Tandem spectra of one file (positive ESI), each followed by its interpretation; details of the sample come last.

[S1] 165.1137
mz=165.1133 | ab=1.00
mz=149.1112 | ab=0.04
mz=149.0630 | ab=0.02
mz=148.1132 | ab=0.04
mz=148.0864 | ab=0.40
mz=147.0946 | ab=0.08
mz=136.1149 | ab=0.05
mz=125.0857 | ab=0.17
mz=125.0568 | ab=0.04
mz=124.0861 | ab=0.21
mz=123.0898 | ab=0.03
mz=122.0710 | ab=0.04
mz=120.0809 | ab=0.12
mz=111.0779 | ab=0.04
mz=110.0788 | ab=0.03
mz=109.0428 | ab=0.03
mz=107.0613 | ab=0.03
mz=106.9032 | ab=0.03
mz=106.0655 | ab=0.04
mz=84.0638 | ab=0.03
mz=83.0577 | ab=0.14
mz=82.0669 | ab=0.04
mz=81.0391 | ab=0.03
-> Mass differences fit NH3 to 148.0864. The ion is C8H13N4+. A better scan would help confirm this. Retention 10.0 min.

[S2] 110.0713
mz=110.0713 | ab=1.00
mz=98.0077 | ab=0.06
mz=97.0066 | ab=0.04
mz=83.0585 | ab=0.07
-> The ion is C5H8N3+. A better scan would help confirm this. Retention 10.0 min.

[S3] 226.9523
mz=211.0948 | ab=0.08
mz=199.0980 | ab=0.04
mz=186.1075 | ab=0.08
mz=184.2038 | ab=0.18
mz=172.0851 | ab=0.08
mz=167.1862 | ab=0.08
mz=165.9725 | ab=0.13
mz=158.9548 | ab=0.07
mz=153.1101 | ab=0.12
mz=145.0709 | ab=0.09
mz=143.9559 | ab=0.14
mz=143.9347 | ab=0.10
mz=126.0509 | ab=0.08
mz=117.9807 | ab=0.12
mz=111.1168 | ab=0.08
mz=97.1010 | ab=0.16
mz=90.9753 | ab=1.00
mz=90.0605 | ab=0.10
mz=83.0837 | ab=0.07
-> Reads as salt cluster ion (C3HO4F3Na3+). A better scan would help confirm this. Retention 9.9 min.

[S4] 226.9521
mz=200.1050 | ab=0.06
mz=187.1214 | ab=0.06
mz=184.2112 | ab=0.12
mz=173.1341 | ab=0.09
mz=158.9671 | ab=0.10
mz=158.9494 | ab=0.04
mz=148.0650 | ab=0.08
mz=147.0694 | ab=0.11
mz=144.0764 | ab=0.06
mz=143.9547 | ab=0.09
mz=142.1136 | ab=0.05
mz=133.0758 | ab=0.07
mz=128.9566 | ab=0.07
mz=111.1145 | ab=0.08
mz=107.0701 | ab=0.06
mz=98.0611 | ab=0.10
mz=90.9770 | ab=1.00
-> Reads as salt cluster ion (C3HO4F3Na3+). A better scan would help confirm this. Retention 9.9 min.

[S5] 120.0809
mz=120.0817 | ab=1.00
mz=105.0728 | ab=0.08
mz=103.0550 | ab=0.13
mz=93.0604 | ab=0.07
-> Mass differences fit NH3 to 103.0550. The ion is C8H10N+. Retention 9.9 min.

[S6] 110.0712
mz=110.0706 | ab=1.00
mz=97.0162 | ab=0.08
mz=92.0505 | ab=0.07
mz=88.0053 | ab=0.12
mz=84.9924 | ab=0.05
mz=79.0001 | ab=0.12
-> C5H8N3+; most likely C5H7N3 as [M+H]+. No structure assigned. Retention 10.0 min.

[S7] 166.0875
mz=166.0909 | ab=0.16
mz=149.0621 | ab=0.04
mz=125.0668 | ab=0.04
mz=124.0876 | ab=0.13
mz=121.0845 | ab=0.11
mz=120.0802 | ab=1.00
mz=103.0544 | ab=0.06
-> By mass alone: 103.0544 C8H7+. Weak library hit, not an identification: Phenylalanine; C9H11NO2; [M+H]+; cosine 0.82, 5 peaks. Retention 9.9 min.

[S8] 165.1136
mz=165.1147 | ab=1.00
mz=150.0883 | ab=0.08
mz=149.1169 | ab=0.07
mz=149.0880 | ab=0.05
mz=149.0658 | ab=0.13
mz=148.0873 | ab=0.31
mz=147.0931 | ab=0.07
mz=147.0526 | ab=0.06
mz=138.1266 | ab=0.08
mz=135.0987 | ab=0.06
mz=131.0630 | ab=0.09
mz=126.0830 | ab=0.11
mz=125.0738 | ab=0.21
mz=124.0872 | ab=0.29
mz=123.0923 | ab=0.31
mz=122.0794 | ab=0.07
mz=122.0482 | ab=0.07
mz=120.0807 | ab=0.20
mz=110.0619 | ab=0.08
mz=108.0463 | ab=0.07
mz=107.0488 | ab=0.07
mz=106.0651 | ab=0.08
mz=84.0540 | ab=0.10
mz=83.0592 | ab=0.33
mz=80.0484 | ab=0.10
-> Possibly a dimer of the ion at 83.0592. Mass differences fit NH3 to 148.0873. By mass alone: 123.0923 C7H11N2+, 106.0651 C7H8N+. Formula candidates: C8H13N4+, score 0.82. Retention 10.0 min.

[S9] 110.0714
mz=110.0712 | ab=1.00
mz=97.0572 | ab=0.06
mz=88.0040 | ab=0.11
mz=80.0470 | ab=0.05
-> C5H8N3+; most likely C5H7N3 as [M+H]+. No structure assigned. Retention 10.0 min.

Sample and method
Source given for the study: Homo sapiens
Instrument: maXis
Run details: extract: SPE, 100% methanol elution; medium: reinforced clostridial medium; method: C18 reverse phase, positive ESI, maXis Impact HD; material: culture supernatant; setting: aerobic; strain: Actinomyces sp. F0332
Data set: HMP cultures full set
